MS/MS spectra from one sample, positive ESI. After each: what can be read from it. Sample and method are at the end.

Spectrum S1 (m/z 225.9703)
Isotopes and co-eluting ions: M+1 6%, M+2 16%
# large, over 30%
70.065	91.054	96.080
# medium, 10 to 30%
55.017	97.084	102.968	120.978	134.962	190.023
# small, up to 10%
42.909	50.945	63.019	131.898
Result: No confident match or formula. RT = 7.0 min CE 35.

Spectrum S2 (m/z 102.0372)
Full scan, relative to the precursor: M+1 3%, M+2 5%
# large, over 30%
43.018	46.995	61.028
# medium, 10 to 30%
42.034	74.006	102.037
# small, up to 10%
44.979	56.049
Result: Precursor loses C2H4 to 74.006. Fragments with one fitting formula: 42.034 C2H4N+. RT = 7.0 min CE 35.

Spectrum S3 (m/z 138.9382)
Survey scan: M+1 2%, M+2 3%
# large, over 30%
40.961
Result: Likely inorganic or metal-containing ion. RT = 6.9 min CE 35.

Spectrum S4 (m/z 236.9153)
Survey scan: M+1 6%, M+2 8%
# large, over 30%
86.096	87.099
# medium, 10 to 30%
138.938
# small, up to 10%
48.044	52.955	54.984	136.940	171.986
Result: Precursor loses H3PO4 to 138.938. RT = 7.0 min CE 35.

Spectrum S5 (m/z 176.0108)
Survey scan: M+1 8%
# large, over 30%
132.021 [C6H7KN+ loss of CO2]
# medium, 10 to 30%
136.073	138.079	174.212
Result: Ion C7H7KNO2+, likely [M+K]+ of C7H7NO2; structure open. Likely class: Pyridines and derivatives. Another ion of the same compound would help confirm this. RT = 6.9 min CE 35.

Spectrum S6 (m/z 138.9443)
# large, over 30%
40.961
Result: Likely inorganic or metal-containing ion. The spectrum may be mixed. RT = 6.9 min CE 35.

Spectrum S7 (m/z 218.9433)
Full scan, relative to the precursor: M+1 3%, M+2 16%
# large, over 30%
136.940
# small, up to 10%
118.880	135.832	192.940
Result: Likely inorganic or metal-containing ion. RT = 6.9 min CE 35.

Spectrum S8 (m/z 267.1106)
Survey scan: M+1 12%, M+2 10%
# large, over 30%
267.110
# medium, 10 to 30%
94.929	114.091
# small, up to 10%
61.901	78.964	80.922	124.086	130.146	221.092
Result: Composition C11H20KN2O3+; not identified further. Another ion of the same compound would help confirm this. RT = 6.9 min CE 35.

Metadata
Organism or sample type: Homo sapiens
Mass spectrometer: Thermo Orbitrap Fusion Lumos Tribrid
Study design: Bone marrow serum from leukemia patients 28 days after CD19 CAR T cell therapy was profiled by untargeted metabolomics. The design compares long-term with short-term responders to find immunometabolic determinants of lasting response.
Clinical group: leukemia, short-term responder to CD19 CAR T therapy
Method: HILIC positive
Treatment: CD19 CAR T cell therapy
Time: day 28 after CAR T infusion
Material: bone marrow serum
Project: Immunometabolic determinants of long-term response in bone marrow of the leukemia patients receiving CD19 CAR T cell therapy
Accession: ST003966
